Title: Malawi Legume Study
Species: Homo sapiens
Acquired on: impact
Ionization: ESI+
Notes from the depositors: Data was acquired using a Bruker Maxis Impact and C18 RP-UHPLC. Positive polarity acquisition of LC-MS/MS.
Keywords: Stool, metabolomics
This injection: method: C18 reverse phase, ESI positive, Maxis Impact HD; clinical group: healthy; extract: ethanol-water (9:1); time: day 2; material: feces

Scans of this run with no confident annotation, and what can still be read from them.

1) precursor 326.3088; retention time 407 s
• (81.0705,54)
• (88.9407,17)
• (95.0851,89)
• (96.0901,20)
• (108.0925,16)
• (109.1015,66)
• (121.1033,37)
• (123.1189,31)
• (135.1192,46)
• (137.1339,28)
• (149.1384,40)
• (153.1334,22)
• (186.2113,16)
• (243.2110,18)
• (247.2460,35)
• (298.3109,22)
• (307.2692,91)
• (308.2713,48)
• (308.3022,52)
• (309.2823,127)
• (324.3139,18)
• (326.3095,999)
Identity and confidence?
Losses from the precursor: NH3 to 309.2823, CO to 298.3109. Small ions: 137.1339 C10H17+, 109.1015 C8H13+, 81.0705 C6H9+.

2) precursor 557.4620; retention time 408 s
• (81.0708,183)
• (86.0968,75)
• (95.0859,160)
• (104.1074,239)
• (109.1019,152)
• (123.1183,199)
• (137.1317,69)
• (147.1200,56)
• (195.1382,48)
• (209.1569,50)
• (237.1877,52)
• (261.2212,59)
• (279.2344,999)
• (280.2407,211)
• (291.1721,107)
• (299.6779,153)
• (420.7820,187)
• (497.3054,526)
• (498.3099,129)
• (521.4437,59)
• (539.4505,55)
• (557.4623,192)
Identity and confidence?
Tentative composition C36H61O4+. This spectrum alone may not be enough to confirm it. Estimated probability 0.52.
Peak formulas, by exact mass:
  81.0708 C6H9+
  95.0859 C7H11+
  109.1019 C8H13+
  123.1183 C9H15+
  137.1317 C10H17+
  195.1382 C12H19O2+
  261.2212 C18H29O+
  279.2344 C18H31O2+
  291.1721 C21H23O+
  539.4505 C36H59O3+
  557.4623 C36H61O4+ (precursor)

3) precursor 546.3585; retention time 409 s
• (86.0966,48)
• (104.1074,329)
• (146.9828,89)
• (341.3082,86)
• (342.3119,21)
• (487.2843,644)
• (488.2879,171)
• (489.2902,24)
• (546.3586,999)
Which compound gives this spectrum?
A weak lead: LPC 18:0, C26H54NO7P, [M+Na]+. Estimated probability 0.59.
Peak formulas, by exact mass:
  86.0966 C5H12N+
  104.1074 C5H14NO+
  487.2843 C23H45NaO7P+
  546.3586 C26H54NNaO7P+ (precursor)
